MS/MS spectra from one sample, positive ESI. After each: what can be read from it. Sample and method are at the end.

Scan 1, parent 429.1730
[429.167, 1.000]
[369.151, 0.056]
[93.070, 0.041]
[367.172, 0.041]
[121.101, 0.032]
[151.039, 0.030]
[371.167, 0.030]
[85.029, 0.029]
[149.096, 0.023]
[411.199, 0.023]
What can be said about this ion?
Losses from the precursor: C2H4O2 to 369.151. Small ions: 149.096 C10H13O+, 121.101 C9H13+, 93.070 C7H9+. Tentative formulas, best first: C18H30NaO10+, score 0.33. CE 27.5.

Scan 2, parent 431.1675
[431.168, 1.000] [C21H28NaO8+ precursor]
[189.052, 0.404] [C9H10NaO3+]
[234.086, 0.313] [C11H15NaO4+•]
[235.092, 0.031]
[219.063, 0.025] [C10H12NaO4+]
[190.056, 0.014]
What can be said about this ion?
Tentatively COc1cc(C(O)C(CO)Oc2c(OC)cc(CCCO)cc2OC)ccc1O (C21H28O8, [M+Na]+). (p = 0.62). CE 27.5.
Candidates for C21H28O8 [M+Na]+, with the chance of each: COc1cc(C(O)C(CO)Oc2c(OC)cc(CCCO)cc2OC)ccc1O 0.62; COc1cc(C(O)CCO)cc(Oc2c(OC)cc(CCCO)cc2OC)c1O 0.03; something else 0.35

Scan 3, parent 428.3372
[307.263, 1.000] [C20H35O2+]
[57.071, 0.808] [C4H9+]
[95.086, 0.685] [C7H11+]
[279.268, 0.629] [C19H35O+]
[81.071, 0.581] [C6H9+]
[193.159, 0.470] [C13H21O+]
[121.101, 0.422] [C9H13+]
[109.102, 0.369] [C8H13+]
[93.070, 0.359] [C7H9+]
[206.162, 0.348]
Identity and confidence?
Tentative composition C24H46NO5+. (p = 0.60). CE 27.5.

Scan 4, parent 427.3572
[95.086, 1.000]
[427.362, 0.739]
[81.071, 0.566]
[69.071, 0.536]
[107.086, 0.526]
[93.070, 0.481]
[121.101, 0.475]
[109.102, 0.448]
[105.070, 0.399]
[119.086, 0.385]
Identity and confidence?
Small ions: 121.101 C9H13+, 119.086 C9H11+, 109.102 C8H13+, 107.086 C8H11+, 105.070 C8H9+, 95.086 C7H11+, 93.070 C7H9+, 81.071 C6H9+. CE 27.5.

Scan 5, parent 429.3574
[95.086, 1.000] [C7H11+]
[81.071, 0.944] [C6H9+]
[67.055, 0.687] [C5H7+]
[207.174, 0.575] [C14H23O+]
[104.071, 0.539]
[279.232, 0.457]
[109.102, 0.434] [C8H13+]
[107.086, 0.427] [C8H11+]
[119.086, 0.408] [C9H11+]
[69.071, 0.385] [C5H9+]
Best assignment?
A weak lead: MG 22:1;O, C25H48O5, [M+H]+. (p = 0.56). CE 27.5.

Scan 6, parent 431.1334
[217.049, 1.000] [C12H9O4+]
[167.070, 0.928] [C9H11O3+]
[107.049, 0.355] [C7H7O+]
[79.055, 0.280] [C6H7+]
[371.113, 0.247] [C20H19O7+ (C2H4O2 lost)]
[161.060, 0.227] [C10H9O2+]
[95.086, 0.214] [C7H11+]
[81.071, 0.197] [C6H9+]
[299.092, 0.190] [C17H15O5+]
[109.101, 0.178] [C8H13+]
Best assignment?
Likely formula C22H22O9 ([M+H]+, ion C22H23O9+). (p = 0.79). CE 27.5.

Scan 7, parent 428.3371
[81.071, 1.000] [C6H9+]
[104.071, 0.949] [C4H10NO2+]
[67.055, 0.728] [C5H7+]
[95.086, 0.657] [C7H11+]
[57.071, 0.636] [C4H9+]
[279.268, 0.507] [C19H35O+]
[410.325, 0.470]
[85.065, 0.469] [C5H9O+]
[261.257, 0.395] [C19H33+]
[123.117, 0.394] [C9H15+]
What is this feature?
Likely formula C24H45NO5 ([M+H]+, ion C24H46NO5+). (p = 0.87). CE 27.5.

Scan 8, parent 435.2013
[161.060, 1.000] [C10H9O2+]
[207.101, 0.748] [C12H15O3+]
[189.091, 0.533] [C12H13O2+]
[137.060, 0.322] [C8H9O2+]
[161.096, 0.226] [C11H13O+]
[151.075, 0.201] [C9H11O2+]
[303.013, 0.192]
[105.070, 0.125] [C8H9+]
[287.127, 0.112]
[91.055, 0.108] [C7H7+]
What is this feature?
Likely formula C23H30O8 ([M+H]+, ion C23H31O8+). (p = 0.80). CE 27.5.

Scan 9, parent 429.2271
[429.227, 1.000] [C25H33O6+ precursor]
[104.071, 0.242]
[315.123, 0.130] [C18H19O5+]
[261.148, 0.108] [C16H21O3+]
[81.071, 0.095] [C6H9+]
[95.086, 0.094] [C7H11+]
[401.232, 0.083] [C24H33O5+ (CO lost)]
[233.154, 0.077] [C15H21O2+]
[243.138, 0.073] [C16H19O2+]
[67.055, 0.067] [C5H7+]
Annotation?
Tentative composition C25H33O6+. (p = 0.63). CE 27.5.

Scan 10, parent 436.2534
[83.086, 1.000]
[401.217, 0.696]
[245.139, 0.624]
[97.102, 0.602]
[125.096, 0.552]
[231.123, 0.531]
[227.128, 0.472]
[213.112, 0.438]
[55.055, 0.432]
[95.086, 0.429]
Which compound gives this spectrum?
Losses from the precursor: H2O + NH3 to 401.217. Tentative formulas, best first: C20H38NO9+, score 0.68. If right, neutral C20H34O9, [M+NH4]+. Assuming C20H38NO9+: fragment formulas: 401.217 C20H33O8+, 245.139 C12H21O5+, 231.123 C11H19O5+, 227.128 C12H19O4+, 213.112 C11H17O4+, 125.096 C8H13O+, 97.102 C7H13+, 95.086 C7H11+, 83.086 C6H11+, 55.055 C4H7+. CE 27.5.

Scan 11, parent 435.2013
[303.050, 1.000]
[181.086, 0.790] [C10H13O3+]
[189.091, 0.654] [C12H13O2+]
[167.070, 0.504] [C9H11O3+]
[360.156, 0.448] [C20H24O6+•]
[361.164, 0.339] [C20H25O6+ (C3H6O2 lost)]
[285.111, 0.237]
[161.060, 0.229] [C10H9O2+]
[317.138, 0.219] [C18H21O5+]
[107.049, 0.217] [C7H7O+]
Identity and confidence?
The ion is C23H31O8+. (p = 0.99). CE 27.5.

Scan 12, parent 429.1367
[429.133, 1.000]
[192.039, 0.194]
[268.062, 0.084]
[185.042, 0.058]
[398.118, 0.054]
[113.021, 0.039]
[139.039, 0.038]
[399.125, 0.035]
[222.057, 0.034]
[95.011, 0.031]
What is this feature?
Small ions: 139.039 C7H7O3+. CE 27.5.

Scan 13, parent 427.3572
[165.091, 1.000] [C10H13O2+]
[69.071, 0.320] [C5H9+]
[95.086, 0.149] [C7H11+]
[81.071, 0.132] [C6H9+]
[55.055, 0.121] [C4H7+]
[137.096, 0.117] [C9H13O+]
[149.096, 0.111] [C10H13O+]
[109.101, 0.108] [C8H13+]
[427.360, 0.106] [C29H47O2+ precursor]
[205.122, 0.104] [C13H17O2+]
Which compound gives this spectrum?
Likely formula C29H46O2 ([M+H]+, ion C29H47O2+). Class: Prenol lipids. (p = 0.84). CE 27.5.
Candidates for C29H46O2 [M+H]+, with the chance of each: CC(C)=CCCC(C)=CCCC(C)CCCC1(C)CCc2c(C)c(O)c(C)c(C)c2O1 0.49; something else 0.51

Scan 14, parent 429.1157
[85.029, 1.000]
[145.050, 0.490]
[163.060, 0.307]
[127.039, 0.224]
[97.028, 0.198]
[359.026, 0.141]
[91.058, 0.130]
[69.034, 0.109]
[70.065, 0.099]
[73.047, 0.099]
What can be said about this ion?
Small ions: 163.060 C6H11O5+, 127.039 C6H7O3+, 97.028 C5H5O2+, 85.029 C4H5O2+, 70.065 C4H8N+, 69.034 C4H5O+. Possible markers: 163.060 (hexose oxonium). CE 27.5.

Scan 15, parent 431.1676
[431.168, 1.000] [C21H28NaO8+ precursor]
[234.086, 0.359] [C11H15NaO4+•]
[219.063, 0.064] [C10H12NaO4+]
[235.092, 0.036]
[189.052, 0.023] [C9H10NaO3+]
What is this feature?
Tentatively COc1cc(C(O)C(CO)Oc2c(OC)cc(CCCO)cc2OC)ccc1O (C21H28O8, [M+Na]+). (p = 0.66). CE 27.5.
Candidates for C21H28O8 [M+Na]+, with the chance of each: COc1cc(C(O)C(CO)Oc2c(OC)cc(CCCO)cc2OC)ccc1O 0.66; COc1cc(C(O)CCO)cc(Oc2c(OC)cc(CCCO)cc2OC)c1O 0.03; something else 0.31

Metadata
Study organism: Callistemon rigidus
MS platform: Q Exactive
Data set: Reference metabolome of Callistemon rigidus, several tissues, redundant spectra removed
